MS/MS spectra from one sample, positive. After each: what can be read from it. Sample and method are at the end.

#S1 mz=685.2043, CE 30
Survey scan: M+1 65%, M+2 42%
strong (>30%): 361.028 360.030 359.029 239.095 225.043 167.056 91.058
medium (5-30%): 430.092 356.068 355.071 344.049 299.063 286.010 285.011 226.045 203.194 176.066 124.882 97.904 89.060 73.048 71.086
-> Reads as siloxane background ion. Estimated probability 0.95. RT 24.8 min.

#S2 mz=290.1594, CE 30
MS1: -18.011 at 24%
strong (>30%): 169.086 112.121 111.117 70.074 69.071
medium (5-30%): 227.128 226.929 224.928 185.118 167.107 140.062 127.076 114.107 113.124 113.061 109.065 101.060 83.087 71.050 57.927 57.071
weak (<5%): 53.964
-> Best ion formula, uncertain: C13H24NO6+. Estimated probability 0.64. RT 24.9 min.
Peak assignments: 57.071: C4H9+; 69.071: C5H9+; 71.050: C4H7O+; 83.087: C6H11+; 101.060: C5H9O2+; 109.065: C7H9O+; 111.117: C8H15+; 113.061: C6H9O2+; 127.076: C7H11O2+; 167.107: C10H15O2+; 169.086: C9H13O3+; 185.118: C10H17O3+; 227.128: C12H19O4+

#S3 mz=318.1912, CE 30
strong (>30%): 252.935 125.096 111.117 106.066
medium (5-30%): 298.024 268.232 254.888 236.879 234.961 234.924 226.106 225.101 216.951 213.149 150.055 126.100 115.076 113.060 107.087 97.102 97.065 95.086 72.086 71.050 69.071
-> Best ion formula, uncertain: C15H28NO6+. Estimated probability 0.78. The spectrum may be mixed. RT 24.9 min.
Peak assignments: 69.071: C5H9+; 71.050: C4H7O+; 95.086: C7H11+; 97.065: C6H9O+; 97.102: C7H13+; 107.087: C8H11+; 111.117: C8H15+; 113.060: C6H9O2+; 115.076: C6H11O2+; 125.096: C8H13O+; 150.055: C8H8NO2+; 213.149: C12H21O3+

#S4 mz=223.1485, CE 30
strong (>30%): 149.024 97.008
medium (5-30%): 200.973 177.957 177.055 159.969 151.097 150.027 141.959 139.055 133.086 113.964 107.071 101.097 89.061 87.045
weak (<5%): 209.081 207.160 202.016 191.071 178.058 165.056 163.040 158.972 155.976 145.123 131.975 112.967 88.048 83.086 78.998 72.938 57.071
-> Unassigned. The spectrum may be mixed. RT 24.9 min.

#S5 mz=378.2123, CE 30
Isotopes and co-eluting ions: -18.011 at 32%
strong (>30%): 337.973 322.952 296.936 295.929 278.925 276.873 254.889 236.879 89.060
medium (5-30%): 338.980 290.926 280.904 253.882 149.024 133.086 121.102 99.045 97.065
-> No confident match or formula. RT 24.9 min.

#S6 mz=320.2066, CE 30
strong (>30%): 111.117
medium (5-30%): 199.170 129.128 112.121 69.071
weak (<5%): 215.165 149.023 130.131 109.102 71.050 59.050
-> C15H30NO6+; most likely C15H26O6 as [M+NH4]+. No structure assigned. Estimated probability 0.78. The spectrum may be mixed. RT 25.0 min.
Peak assignments: 69.071: C5H9+; 111.117: C8H15+; 129.128: C8H17O+; 149.023: C8H5O3+; 199.170: C12H23O2+

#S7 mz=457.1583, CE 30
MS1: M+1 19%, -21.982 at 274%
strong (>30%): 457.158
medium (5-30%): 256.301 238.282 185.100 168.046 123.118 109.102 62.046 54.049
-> The ion is C21H26N2NaO8+. Another ion of the same compound would help confirm this. RT 25.0 min.

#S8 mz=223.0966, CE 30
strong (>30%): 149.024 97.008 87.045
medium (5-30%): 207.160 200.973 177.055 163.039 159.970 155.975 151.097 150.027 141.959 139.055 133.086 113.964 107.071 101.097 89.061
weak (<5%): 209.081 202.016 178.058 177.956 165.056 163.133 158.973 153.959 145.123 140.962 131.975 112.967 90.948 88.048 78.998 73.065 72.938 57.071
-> Likely Diethyl phthalate, CCOC(=O)c1ccccc1C(=O)OCC (C12H14O4, [M+H]+). Class: Benzene and substituted derivatives. Estimated probability 0.83. The spectrum may be mixed. RT 25.0 min.
Ranked candidates for C12H14O4 [M+H]+: Diethyl phthalate, CCOC(=O)c1ccccc1C(=O)OCC: 0.83; other: 0.17
Peak assignments: 87.045: C4H7O2+; 89.061: C4H9O2+; 107.071: C4H11O3+; 139.055: C11H7+; 149.024: C8H5O3+; 163.039: C9H7O3+; 165.056: C9H9O3+; 177.055: C10H9O3+

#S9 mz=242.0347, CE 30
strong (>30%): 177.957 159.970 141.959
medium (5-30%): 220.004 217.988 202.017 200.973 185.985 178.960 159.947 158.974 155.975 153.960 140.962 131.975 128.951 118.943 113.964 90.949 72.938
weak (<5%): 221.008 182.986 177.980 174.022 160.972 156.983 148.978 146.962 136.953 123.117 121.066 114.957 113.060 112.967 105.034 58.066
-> Reads as inorganic or metal-containing ion. Estimated probability 0.80. RT 25.0 min.

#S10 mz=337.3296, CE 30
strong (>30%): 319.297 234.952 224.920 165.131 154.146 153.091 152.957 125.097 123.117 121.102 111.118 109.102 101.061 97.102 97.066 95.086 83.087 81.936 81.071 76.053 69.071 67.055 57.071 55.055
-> Best ion formula, uncertain: C22H42NO+. The selected precursor is its M+1 isotope peak. Estimated probability 0.72. RT 25.1 min.

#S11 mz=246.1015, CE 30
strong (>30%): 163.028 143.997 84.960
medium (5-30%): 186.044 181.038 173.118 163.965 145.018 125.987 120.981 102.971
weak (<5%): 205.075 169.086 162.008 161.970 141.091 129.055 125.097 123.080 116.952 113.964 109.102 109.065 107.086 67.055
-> Reads as calcium adduct ion (CaC9H20NO4+). Estimated probability 0.85. RT 25.1 min.

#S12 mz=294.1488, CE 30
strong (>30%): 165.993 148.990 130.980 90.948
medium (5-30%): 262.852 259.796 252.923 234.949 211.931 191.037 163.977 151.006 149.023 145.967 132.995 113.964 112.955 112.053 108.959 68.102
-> Reads as iron adduct ion (FeC12H30O4+). Estimated probability 0.76. RT 25.1 min.

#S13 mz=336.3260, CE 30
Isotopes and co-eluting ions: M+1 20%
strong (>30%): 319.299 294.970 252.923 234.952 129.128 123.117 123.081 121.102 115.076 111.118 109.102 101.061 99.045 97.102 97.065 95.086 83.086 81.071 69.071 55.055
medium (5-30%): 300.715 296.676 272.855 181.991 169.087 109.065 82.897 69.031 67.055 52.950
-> Best ion formula, uncertain: C22H42NO+. Estimated probability 0.73. RT 25.1 min.
Peak assignments: 55.055: C4H7+; 67.055: C5H7+; 69.071: C5H9+; 81.071: C6H9+; 83.086: C6H11+; 95.086: C7H11+; 97.065: C6H9O+; 97.102: C7H13+; 109.065: C7H9O+; 109.102: C8H13+; 111.118: C8H15+; 121.102: C9H13+; 123.081: C8H11O+; 123.117: C9H15+; 129.128: C8H17O+

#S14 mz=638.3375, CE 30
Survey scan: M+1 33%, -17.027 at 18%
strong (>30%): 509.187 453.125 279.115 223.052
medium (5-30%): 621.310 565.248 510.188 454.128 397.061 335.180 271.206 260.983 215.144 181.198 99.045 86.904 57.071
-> [M+NH4]+ of C33H50O7P2; best candidate, uncertain: CC(C)(C)c1ccc(OP2OCC3(CO2)COP(=O)(Oc2ccc(C(C)(C)C)cc2C(C)(C)C)OC3)c(C(C)(C)C)c1. Estimated probability 0.52. RT 25.1 min.
Ranked candidates for C33H50O7P2 [M+NH4]+: CC(C)(C)c1ccc(OP2OCC3(CO2)COP(=O)(Oc2ccc(C(C)(C)C)cc2C(C)(C)C)OC3)c(C(C)(C)C)c1: 0.52; other: 0.48
Peak assignments: 57.071: C4H9+; 99.045: C5H7O2+; 215.144: C15H19O+; 223.052: C11H12O3P+; 271.206: C19H27O+; 279.115: C15H20O3P+; 335.180: C26H23+; 397.061: C17H19O7P2+; 453.125: C21H27O7P2+; 509.187: C25H35O7P2+; 565.248: C29H43O7P2+

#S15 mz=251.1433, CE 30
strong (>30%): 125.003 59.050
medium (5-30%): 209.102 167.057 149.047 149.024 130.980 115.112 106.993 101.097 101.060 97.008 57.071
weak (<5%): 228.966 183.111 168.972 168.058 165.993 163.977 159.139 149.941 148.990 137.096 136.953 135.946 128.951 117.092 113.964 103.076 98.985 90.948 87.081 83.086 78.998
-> No annotation. The spectrum may be mixed. RT 25.2 min.

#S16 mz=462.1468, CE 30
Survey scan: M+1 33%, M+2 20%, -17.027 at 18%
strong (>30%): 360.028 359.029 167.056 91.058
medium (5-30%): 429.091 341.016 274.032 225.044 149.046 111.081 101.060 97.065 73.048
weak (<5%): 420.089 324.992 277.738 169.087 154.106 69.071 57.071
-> Reads as siloxane background ion. Estimated probability 0.95. RT 25.2 min.

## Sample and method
Study organism: Reticulitermes speratus
Acquired on: Q Exactive
Run details: tissue: King food; isolate: KF_MT552; organism: Reticulitermes speratus
